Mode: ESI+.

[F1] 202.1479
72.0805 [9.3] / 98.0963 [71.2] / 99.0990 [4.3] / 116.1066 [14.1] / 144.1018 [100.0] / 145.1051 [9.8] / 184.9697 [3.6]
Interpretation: No annotation. RT = 3.1 min

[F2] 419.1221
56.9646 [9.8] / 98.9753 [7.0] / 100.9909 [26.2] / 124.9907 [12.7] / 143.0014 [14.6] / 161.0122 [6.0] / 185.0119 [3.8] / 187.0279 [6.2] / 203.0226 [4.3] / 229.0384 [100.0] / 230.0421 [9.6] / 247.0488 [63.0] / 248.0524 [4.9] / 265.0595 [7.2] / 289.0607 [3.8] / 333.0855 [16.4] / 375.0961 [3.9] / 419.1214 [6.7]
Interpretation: Reads as calcium adduct ion (CaC16H27O10+). RT = 6.7 min

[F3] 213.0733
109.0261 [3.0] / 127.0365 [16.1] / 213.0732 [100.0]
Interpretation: C8H14NaO5+; most likely C8H14O5 as [M+Na]+. No structure assigned. RT = 6.8 min.
Fragment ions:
- 213.0732 = precursor
- 127.0365 = C4H8NaO3+ (C4H6O2 lost)
- 109.0261 = C4H6NaO2+

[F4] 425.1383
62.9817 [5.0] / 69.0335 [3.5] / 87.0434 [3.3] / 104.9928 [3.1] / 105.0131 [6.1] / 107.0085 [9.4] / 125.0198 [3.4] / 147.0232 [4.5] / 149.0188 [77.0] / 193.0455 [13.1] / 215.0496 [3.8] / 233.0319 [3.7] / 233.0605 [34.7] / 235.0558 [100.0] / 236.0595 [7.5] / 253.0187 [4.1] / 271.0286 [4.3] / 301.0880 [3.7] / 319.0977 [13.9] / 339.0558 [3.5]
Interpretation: Formula candidates: C19H25N2O7S+ (score 0.36, explains 89%). RT = 6.8 min

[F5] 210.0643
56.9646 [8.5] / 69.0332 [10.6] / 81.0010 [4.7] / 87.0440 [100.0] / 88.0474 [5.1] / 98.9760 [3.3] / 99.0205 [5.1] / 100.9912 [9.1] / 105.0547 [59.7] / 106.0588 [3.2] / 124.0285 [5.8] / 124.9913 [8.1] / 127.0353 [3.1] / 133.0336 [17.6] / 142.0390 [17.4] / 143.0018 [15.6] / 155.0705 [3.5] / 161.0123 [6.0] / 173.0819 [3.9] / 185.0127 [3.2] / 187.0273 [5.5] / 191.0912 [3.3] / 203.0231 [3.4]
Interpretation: By mass alone: 105.0547 C4H9O3+, 87.0440 C4H7O2+. RT = 6.8 min

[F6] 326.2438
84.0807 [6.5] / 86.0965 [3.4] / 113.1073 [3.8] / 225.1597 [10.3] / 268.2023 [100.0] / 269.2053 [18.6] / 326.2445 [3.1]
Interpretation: Formula candidates: C17H32N3O3+ (score 0.62, explains 83%). If right, neutral C17H31N3O3, [M+H]+. Assuming C17H32N3O3+: main product ions: 268.2023 C14H26N3O2+, 225.1597 C12H21N2O2+, 84.0807 C5H10N+. RT = 7.0 min

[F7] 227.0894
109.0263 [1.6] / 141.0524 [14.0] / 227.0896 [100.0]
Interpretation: C9H16NaO5+; most likely C9H16O5 as [M+Na]+. No structure assigned. Another ion of the same compound would help confirm this. RT = 7.8 min.
Fragment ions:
- 227.0896 = precursor
- 141.0524 = C5H10NaO3+ (C4H6O2 lost)
- 109.0263 = C4H6NaO2+

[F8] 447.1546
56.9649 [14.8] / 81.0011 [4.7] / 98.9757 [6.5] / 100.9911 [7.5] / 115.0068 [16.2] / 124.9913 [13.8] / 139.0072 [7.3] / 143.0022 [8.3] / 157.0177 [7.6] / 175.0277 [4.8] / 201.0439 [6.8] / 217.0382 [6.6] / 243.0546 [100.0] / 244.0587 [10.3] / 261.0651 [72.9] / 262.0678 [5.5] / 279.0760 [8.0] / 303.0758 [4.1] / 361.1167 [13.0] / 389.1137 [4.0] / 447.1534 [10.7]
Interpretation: Reads as calcium adduct ion (CaC18H31O10+). RT = 7.8 min

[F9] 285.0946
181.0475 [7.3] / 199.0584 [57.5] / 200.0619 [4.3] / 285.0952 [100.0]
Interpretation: Tentative composition C11H18NaO7+. RT = 7.9 min.
Fragment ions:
- 285.0952 = precursor
- 199.0584 = C7H12NaO5+ (C4H6O2 lost)
- 181.0475 = C7H10NaO4+

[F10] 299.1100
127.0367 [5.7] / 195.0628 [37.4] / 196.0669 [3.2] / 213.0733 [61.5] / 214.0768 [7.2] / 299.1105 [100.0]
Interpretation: Likely 3R-[3R-(3R-Hydroxybutyryloxy)-butyryloxy)buteric acid, CC(O)CC(=O)OC(C)CC(=O)OC(C)CC(=O)O (C12H20O7, [M+Na]+). RT = 8.7 min.
Fragment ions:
- 299.1105 = precursor
- 213.0733 = C8H14NaO5+ (C4H6O2 lost)
- 195.0628 = C8H12NaO4+
- 127.0367 = C4H8NaO3+
Ranked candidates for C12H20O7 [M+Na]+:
- 3R-[3R-(3R-Hydroxybutyryloxy)-butyryloxy)buteric acid, CC(O)CC(=O)OC(C)CC(=O)OC(C)CC(=O)O: 0.71
- other: 0.29

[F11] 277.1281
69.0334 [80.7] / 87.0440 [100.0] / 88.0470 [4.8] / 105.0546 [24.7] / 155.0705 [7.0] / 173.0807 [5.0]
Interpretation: Likely 3R-[3R-(3R-Hydroxybutyryloxy)-butyryloxy)buteric acid, CC(O)CC(=O)OC(C)CC(=O)OC(C)CC(=O)O (C12H20O7, [M+H]+). RT = 8.7 min.
Fragment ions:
- 173.0807 = C8H13O4+
- 155.0705 = C8H11O3+
- 105.0546 = C4H9O3+
- 87.0440 = C4H7O2+
- 69.0334 = C4H5O+
Ranked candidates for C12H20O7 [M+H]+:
- 3R-[3R-(3R-Hydroxybutyryloxy)-butyryloxy)buteric acid, CC(O)CC(=O)OC(C)CC(=O)OC(C)CC(=O)O: 0.76
- other: 0.24

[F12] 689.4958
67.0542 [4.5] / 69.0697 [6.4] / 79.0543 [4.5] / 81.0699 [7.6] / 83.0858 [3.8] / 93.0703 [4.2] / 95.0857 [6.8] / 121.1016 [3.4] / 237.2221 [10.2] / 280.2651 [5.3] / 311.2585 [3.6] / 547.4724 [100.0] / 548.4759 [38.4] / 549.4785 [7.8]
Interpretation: By mass alone: 95.0857 C7H11+, 81.0699 C6H9+, 69.0697 C5H9+. RT = 17.5 min

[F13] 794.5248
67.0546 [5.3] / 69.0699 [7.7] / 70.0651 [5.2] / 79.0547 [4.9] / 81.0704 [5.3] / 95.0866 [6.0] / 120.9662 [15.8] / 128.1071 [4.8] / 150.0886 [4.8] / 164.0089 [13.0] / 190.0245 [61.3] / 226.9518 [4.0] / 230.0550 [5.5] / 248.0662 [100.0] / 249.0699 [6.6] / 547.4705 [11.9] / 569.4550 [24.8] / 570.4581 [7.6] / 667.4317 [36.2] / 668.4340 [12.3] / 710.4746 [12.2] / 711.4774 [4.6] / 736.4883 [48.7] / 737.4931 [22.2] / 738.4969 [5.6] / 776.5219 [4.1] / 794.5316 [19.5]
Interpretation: By mass alone: 95.0866 C7H11+, 81.0704 C6H9+, 70.0651 C4H8N+, 69.0699 C5H9+, 67.0546 C5H7+. RT = 18.5 min

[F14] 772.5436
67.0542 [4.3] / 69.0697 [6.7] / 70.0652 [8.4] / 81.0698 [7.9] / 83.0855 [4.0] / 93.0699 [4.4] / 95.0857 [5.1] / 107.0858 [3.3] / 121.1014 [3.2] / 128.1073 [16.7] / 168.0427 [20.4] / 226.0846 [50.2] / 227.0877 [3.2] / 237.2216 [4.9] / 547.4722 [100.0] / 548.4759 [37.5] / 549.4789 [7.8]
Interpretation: By mass alone: 95.0857 C7H11+, 81.0698 C6H9+, 70.0652 C4H8N+, 69.0697 C5H9+. RT = 18.6 min

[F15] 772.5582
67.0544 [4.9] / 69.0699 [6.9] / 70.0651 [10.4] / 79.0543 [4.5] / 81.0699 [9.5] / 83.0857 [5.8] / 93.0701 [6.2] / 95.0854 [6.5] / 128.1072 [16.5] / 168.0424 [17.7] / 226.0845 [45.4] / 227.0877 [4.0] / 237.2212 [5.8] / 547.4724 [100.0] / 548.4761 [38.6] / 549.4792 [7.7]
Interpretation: By mass alone: 95.0854 C7H11+, 93.0701 C7H9+, 83.0857 C6H11+, 81.0699 C6H9+, 70.0651 C4H8N+, 69.0699 C5H9+. RT = 18.6 min

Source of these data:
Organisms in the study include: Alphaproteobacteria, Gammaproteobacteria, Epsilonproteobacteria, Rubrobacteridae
MS platform: maXis
Method: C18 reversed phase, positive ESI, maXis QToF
Extract: acetone extract of biomass
Material: bacterial cells
Project: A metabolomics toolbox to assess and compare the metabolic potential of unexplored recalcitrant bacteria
